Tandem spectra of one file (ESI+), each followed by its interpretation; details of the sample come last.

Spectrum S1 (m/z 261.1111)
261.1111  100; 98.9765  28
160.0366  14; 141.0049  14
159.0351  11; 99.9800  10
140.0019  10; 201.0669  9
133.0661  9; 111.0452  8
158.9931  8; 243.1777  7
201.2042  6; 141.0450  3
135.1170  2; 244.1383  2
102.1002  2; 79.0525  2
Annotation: Low-mass fragments fit 141.0450 C9H5N2+, 135.1170 C10H15+. Retention 1.0 min.

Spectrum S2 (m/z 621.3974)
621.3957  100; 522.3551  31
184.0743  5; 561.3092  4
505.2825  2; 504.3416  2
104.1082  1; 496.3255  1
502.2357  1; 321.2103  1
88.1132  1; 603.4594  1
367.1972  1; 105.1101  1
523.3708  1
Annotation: Tentative composition C30H62KO10+. Another ion of the same compound would help confirm this. Retention 1.6 min.

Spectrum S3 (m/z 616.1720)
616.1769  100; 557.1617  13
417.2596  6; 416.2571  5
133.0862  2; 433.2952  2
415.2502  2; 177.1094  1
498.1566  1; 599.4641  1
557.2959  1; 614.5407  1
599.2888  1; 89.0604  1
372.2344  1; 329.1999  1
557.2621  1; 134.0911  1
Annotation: Low-mass fragments fit 133.0862 C6H13O3+, 89.0604 C4H9O2+. Retention 1.7 min.

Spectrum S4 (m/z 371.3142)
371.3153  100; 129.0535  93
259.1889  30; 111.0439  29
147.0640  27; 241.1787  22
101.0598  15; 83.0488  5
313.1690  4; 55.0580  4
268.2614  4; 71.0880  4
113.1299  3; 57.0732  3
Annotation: Tentative composition C22H43O4+. A better scan would help confirm this. Retention 2.2 min.

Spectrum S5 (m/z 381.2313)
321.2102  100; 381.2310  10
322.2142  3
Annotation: Neutral losses: C2H4O2 to 321.2102. Tentative formulas, best first: C18H37O6S+, score 0.11. Retention 2.4 min.

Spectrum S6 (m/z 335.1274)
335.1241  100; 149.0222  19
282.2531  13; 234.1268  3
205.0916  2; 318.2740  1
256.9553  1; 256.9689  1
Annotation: Tentative composition C19H20NaO4+. Another ion of the same compound would help confirm this. Retention 3.0 min.

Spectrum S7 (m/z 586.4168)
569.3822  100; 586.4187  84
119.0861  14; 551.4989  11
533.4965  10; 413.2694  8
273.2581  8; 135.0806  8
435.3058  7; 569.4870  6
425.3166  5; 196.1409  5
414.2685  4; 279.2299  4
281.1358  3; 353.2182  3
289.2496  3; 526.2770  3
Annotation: Low-mass fragments fit 135.0806 C9H11O+, 119.0861 C9H11+. Retention 3.4 min.

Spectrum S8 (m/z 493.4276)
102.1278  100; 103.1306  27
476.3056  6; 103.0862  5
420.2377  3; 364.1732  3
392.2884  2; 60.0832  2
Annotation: Low-mass fragments fit 103.0862 C4H11N2O+, 102.1278 C6H16N+. Retention 3.6 min.

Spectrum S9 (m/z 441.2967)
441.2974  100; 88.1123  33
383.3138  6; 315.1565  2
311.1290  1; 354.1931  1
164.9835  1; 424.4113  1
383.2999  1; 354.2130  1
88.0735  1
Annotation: The ion is C26H42NaO4+. Another ion of the same compound would help confirm this. Retention 5.0 min.

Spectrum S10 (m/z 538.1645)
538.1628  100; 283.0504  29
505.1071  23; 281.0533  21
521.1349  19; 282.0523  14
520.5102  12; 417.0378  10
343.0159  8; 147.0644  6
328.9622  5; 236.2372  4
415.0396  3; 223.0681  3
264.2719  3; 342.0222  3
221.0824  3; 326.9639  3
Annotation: Unknown. Retention 6.9 min.

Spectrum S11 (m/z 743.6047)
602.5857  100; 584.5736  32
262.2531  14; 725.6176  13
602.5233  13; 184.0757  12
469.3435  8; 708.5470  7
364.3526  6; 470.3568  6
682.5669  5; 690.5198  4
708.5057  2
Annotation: Tentative composition C42H84N2O6P+. Class: Organic phosphoric acids and derivatives. A better scan would help confirm this. Estimated probability 0.89. Retention 7.3 min.
Peak assignments: 184.0757 C12H10NO+; 262.2531 C18H32N+; 469.3435 C27H50O4P+; 602.5857 C40H76NO2+

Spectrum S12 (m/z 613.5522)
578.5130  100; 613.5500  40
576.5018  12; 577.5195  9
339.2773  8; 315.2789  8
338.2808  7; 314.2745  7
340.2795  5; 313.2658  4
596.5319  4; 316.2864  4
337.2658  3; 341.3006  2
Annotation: Tentative composition C36H73N2O5+. Estimated probability 0.59. Retention 7.6 min.
Peak assignments: 315.2789 C21H35N2+; 578.5130 C36H68NO4+; 613.5500 C36H73N2O5+ precursor

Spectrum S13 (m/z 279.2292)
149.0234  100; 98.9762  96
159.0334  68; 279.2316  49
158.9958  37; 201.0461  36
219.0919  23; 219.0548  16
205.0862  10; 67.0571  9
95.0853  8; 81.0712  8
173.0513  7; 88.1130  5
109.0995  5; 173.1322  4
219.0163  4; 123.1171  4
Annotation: Low-mass fragments fit 88.1130 C5H14N+. Retention 9.2 min.

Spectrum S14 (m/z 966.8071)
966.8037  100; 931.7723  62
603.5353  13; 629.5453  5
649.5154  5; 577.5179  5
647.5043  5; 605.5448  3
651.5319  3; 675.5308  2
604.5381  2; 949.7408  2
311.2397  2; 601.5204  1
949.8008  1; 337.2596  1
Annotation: Tentative composition C61H106NO7+. What was isolated is the M+2 isotope of that ion. Retention 9.4 min.

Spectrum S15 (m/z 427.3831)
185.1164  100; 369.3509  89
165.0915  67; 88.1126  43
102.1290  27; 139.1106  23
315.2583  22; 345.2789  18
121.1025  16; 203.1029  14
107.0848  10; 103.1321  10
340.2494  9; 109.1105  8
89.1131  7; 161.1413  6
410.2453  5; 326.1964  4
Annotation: Low-mass fragments fit 107.0848 C8H11+, 88.1126 C5H14N+. Retention 11.1 min.

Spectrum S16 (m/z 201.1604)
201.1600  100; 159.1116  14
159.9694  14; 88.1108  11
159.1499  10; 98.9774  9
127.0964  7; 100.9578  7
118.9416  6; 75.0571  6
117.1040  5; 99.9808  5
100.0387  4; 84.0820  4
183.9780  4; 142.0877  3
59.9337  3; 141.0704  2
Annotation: Neutral losses: C2H2O to 159.1499, C3H9N to 142.0877. Low-mass fragments fit 159.1499 C8H19N2O+, 100.0387 C4H6NO2+. Retention 11.2 min.

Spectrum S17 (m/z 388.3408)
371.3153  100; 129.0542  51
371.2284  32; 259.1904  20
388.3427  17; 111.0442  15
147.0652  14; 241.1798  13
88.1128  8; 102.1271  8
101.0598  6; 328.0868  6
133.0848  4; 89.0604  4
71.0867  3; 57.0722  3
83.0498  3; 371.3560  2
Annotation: Likely Di(2-ethylhexyl) adipate, CCCCC(CC)COC(=O)CCCCC(=O)OCC(CC)CCCC (C22H42O4, [M+NH4]+). Estimated probability 0.83. Retention 11.7 min.
Possible structures for C22H42O4 [M+NH4]+ (probability): Di(2-ethylhexyl) adipate, CCCCC(CC)COC(=O)CCCCC(=O)OCC(CC)CCCC, p=83%; Dioctyl adipate, CCCCCCCCOC(=O)CCCCC(=O)OCCCCCCCC, p=7%; other, p=10%
Peak assignments: 101.0598 C5H9O2+; 111.0442 C6H7O2+; 129.0542 C6H9O3+; 147.0652 C6H11O4+; 259.1904 C14H27O4+ (*OC(=O)CCCCC(=O)OCC(CC)CCCC); 371.3153 C22H43O4+; 388.3427 C22H46NO4+ precursor

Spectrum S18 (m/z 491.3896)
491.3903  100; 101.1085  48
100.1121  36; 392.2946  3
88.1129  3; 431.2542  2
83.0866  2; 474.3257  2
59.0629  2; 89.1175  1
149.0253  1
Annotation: Low-mass fragments fit 100.1121 C6H14N+, 88.1129 C5H14N+. Retention 13.4 min.

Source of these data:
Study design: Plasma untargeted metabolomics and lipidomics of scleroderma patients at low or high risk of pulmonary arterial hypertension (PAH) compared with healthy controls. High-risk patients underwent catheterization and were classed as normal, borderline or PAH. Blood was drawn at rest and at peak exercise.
Run type: pooled QC
Method: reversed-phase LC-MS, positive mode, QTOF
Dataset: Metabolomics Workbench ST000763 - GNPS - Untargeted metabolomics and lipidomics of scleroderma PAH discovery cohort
